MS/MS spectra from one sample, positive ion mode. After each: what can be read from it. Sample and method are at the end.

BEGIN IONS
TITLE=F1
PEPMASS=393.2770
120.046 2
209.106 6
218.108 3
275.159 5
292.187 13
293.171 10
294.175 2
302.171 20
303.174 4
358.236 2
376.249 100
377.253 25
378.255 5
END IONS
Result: Mass differences fit NH3 to 376.249. Tentative formulas, best first: C22H37N2O4+ (34% of fragment height). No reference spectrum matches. Retention time: 263 s.

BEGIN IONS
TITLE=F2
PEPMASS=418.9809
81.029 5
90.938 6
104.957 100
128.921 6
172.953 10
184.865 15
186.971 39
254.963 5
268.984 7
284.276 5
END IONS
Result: Likely inorganic or metal-containing ion. Retention time: 377 s.

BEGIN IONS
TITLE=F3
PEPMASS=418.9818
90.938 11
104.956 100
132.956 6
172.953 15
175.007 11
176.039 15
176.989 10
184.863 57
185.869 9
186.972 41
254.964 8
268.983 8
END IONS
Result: Likely inorganic or metal-containing ion. Retention time: 447 s.

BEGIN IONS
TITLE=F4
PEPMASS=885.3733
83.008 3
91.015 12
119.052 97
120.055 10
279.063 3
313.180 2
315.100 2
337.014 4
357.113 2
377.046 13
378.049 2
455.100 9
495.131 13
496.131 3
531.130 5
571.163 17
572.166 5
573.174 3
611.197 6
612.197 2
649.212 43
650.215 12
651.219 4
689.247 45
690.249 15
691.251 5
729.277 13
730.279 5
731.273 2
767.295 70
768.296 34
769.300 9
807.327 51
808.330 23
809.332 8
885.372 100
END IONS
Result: Ion formula probably C42H61O20+. This ion alone may not settle the call. Retention time: 395 s.
Annotated peaks: m/z 571.163 C25H31O15+; m/z 611.197 C28H35O15+; m/z 649.212 C31H37O15+; m/z 689.247 C27H45O20+; m/z 807.327 C36H55O20+ (C6H6 lost); m/z 885.372 C42H61O20+ precursor

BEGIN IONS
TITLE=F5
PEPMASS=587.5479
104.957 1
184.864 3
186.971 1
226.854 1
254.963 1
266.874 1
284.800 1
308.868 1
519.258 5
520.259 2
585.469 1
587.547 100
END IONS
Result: Likely inorganic or metal-containing ion. A better scan would help confirm this. Retention time: 425 s.

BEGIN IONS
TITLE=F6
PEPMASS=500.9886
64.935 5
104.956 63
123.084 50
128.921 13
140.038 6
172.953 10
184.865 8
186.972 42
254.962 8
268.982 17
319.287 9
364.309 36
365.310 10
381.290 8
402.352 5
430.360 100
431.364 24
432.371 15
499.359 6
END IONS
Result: Likely inorganic or metal-containing ion. A better scan would help confirm this. Retention time: 377 s.

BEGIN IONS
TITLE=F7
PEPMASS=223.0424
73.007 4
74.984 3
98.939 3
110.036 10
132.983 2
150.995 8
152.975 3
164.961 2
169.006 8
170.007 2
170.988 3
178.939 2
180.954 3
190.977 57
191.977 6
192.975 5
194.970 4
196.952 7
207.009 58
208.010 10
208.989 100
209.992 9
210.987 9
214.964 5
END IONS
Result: Likely inorganic or metal-containing ion. A better scan would help confirm this. Retention time: 240 s.

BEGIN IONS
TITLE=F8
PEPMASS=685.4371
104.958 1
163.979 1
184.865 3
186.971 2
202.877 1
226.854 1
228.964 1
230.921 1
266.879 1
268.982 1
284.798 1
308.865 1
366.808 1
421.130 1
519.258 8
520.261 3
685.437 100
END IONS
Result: Ion formula probably C42H63NaO4P+. This ion alone may not settle the call. Retention time: 416 s.

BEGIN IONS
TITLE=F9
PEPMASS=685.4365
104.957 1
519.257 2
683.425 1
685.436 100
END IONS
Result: Ion formula probably C42H63NaO4P+. This ion alone may not settle the call. Retention time: 489 s.

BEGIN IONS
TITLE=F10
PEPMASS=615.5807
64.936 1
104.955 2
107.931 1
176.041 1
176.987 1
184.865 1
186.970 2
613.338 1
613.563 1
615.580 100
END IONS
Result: Likely inorganic or metal-containing ion. Retention time: 543 s.

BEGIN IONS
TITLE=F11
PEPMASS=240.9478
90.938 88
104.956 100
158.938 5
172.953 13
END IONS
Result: Likely inorganic or metal-containing ion. Retention time: 563 s.

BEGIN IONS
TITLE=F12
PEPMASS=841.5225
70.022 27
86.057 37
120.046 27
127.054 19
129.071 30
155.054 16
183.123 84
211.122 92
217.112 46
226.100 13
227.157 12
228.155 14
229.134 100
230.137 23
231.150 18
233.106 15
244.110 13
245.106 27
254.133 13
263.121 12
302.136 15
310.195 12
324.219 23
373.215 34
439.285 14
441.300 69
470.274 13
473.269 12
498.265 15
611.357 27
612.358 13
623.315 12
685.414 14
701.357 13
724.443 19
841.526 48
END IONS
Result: Fragments with one fitting formula: 127.054 C10H7+. Formula: undetermined. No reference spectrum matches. Retention time: 219 s.

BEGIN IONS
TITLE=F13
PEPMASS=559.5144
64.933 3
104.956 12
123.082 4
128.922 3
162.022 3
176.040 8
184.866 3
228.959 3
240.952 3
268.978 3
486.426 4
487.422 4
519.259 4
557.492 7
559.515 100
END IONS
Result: Likely inorganic or metal-containing ion. A better scan would help confirm this. Retention time: 490 s.

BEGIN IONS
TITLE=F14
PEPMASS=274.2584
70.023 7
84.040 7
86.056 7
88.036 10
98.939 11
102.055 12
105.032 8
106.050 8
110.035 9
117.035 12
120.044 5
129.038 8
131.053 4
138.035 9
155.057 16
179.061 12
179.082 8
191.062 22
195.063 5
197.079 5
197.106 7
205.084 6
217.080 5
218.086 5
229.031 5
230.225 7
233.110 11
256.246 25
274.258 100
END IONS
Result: Mass differences fit H2O to 256.246. Formula: undetermined. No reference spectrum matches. Retention time: 255 s.

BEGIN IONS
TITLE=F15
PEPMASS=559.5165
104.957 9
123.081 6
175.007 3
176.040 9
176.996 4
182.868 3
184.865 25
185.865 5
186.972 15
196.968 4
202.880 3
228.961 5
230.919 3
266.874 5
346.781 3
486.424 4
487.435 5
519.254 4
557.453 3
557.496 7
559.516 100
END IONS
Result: Likely inorganic or metal-containing ion. A better scan would help confirm this. Retention time: 449 s.

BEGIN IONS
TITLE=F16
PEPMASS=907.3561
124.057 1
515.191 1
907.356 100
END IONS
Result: Ion formula probably C42H60NaO20+. A better scan would help confirm this. Retention time: 393 s.

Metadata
Sample origin: Paenibacillus
MS platform: impact HD
Medium: Nutrient Broth
Time: 96 h
Material: bacterial culture extract
Title: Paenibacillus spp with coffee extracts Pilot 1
